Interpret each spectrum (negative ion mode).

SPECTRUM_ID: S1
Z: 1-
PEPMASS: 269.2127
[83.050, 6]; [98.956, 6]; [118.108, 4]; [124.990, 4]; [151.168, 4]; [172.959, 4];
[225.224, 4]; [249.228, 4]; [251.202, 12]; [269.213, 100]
Best ion formula, uncertain: C16H29O3-. Retention 822 s. Collision energy 40.

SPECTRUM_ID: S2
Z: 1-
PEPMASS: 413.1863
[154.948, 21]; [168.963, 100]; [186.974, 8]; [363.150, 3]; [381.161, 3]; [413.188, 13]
Tentative formulas, best first: C17H33O9S- (53% of fragment height). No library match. Retention 822 s. Collision energy 40.

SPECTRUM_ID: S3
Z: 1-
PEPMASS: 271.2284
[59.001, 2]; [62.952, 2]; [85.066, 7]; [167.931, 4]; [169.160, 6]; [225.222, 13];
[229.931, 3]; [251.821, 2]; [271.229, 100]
The ion is C16H31O3-. Retention 824 s. Collision energy 40.

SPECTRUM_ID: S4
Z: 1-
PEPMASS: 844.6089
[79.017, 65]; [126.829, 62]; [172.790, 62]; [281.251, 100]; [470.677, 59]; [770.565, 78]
The ion is C46H87NO10P-. Much of the strong signal is not assigned to this ion. Retention 825 s. Collision energy 40.

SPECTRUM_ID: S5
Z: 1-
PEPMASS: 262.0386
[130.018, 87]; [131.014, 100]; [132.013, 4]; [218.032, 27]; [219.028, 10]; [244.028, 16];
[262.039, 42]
Likely metal adduct ion. Retention 823 s. Collision energy 40.

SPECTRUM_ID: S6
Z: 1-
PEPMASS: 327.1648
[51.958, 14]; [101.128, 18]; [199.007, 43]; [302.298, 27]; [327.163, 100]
The ion is C17H27O4S-. This scan alone may not settle the call. Retention 827 s. Collision energy 40.

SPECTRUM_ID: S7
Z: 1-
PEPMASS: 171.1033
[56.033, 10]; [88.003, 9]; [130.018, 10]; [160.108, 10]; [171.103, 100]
Best ion formula, uncertain: C9H15O3-. This scan alone may not settle the call. Retention 823 s. Collision energy 40.

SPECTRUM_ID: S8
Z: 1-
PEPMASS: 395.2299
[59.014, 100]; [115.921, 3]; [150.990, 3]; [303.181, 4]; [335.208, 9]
Tentative formulas, best first: C18H35O9- (51% of fragment height). Under C18H35O9-: peaks explained: 335.208 C16H31O7-, 59.014 C2H3O2-. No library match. Retention 826 s. Collision energy 40.

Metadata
Organism: Mus musculus
Instrument: Thermo Q Exactive HF hybrid Orbitrap
Sample: genotype: FMR1 knockout; material: anterior cingulate cortex; chromatography: Reversed phase; Thermo Hypersil GOLD aQ (100 x 2.1mm,1.9um); sample source: Anterior Cingulate Cortex; treatment: KO
Data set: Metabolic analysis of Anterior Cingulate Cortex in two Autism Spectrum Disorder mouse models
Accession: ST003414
